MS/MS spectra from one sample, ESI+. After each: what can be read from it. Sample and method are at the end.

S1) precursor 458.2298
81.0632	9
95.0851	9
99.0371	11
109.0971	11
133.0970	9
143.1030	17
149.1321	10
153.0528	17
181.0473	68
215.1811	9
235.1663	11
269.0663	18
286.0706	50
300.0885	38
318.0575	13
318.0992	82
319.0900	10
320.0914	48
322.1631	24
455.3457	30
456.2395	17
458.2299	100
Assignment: Tentative composition C27H33NNaO4+. Another ion of the same compound would help confirm this. RT 5.4 min.

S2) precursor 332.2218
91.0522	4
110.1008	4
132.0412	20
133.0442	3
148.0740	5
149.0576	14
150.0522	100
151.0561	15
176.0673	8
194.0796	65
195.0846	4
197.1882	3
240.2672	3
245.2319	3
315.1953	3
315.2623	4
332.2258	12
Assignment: Tentative composition C20H30NO3+. This spectrum alone may not be enough to confirm it. Some main peaks are unassigned, so the spectrum may be mixed. RT 5.3 min.

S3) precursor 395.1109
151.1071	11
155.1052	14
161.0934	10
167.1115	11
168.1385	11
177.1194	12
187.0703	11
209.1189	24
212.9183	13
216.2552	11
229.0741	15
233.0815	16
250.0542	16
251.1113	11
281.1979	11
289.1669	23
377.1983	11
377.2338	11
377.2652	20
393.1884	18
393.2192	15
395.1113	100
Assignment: Tentative composition C20H20NaO7+. Another ion of the same compound would help confirm this. RT 3.7 min.

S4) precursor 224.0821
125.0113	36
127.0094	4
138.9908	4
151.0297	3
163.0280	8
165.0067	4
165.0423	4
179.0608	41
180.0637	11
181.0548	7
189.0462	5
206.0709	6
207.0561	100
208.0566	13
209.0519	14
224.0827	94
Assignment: Neutral losses: NH3 to 207.0561, CH3NO to 179.0608. Composition C12H15ClNO+; not identified further. Likely class: Benzene and substituted derivatives. A better scan would help confirm this. (p = 0.98). RT 2.4 min.

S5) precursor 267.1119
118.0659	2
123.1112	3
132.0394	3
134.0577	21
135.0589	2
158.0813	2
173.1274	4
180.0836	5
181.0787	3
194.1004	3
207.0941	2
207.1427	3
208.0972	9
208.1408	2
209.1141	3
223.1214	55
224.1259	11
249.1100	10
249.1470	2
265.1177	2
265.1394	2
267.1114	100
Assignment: Neutral losses: CO2 to 223.1214. Tentative composition C16H15N2O2+. (p = 0.55). RT 2.9 min.

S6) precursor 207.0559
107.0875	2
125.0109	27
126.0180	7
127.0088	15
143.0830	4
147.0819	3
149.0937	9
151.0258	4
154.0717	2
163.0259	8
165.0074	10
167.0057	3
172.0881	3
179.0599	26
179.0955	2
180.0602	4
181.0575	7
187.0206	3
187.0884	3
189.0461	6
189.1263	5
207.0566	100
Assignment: Neutral losses: H2O to 189.0461, CO to 179.0599, C3H6 to 165.0074. Composition C12H12ClO+; not identified further. Possibly formed in the source. RT 2.5 min.

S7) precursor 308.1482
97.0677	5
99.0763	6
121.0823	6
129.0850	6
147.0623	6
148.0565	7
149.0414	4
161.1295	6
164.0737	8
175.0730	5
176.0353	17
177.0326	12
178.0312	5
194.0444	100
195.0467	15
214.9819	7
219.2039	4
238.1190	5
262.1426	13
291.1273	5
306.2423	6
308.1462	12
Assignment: Neutral losses: CH2O2 to 262.1426. Tentative composition C16H22NO5+. (p = 0.55). RT 5.4 min.

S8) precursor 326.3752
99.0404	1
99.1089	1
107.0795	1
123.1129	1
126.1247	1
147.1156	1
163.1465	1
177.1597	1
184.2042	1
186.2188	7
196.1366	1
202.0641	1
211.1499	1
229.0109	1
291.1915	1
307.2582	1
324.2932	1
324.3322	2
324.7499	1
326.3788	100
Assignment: Fragment formulas: 186.2188 C12H28N+, 184.2042 C12H26N+. [M]+ of C22H48N; a weak lead is Didecyl-dimethylammonium, CCCCCCCCCC[N+](C)(C)CCCCCCCCCC or something close to it. RT 5.6 min.

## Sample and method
Sample origin: Homo sapiens
Mass spectrometer: maXis
Sample: clinical group: healthy; material: skin
Project: DrugMetabolism
MassIVE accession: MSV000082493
